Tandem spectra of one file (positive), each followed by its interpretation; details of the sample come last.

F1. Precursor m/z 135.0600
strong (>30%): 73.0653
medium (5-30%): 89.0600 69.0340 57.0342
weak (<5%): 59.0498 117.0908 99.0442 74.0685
By mass alone: 73.0653 C4H9O+. RT = 10.0 min

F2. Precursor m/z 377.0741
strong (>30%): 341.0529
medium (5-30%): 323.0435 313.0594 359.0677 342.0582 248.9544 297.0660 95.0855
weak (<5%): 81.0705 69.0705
Losses from the precursor: 3 H2O to 323.0435, CH2O2 + H2O to 313.0594. By mass alone: 95.0855 C7H11+. Tentative formulas, best first: C11H21O12S+ (72% of fragment height). RT = 10.0 min

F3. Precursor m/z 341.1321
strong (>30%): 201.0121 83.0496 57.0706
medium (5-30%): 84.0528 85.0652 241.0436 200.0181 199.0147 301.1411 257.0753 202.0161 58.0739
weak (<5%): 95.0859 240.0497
By mass alone: 85.0652 C5H9O+, 83.0496 C5H7O+. RT = 10.0 min

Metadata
Listed for the study as a whole: Bacteria, Fungi
Mass spectrometer: Q Exactive Plus
Setting: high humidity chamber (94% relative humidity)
Material: building material coupon swab
Project: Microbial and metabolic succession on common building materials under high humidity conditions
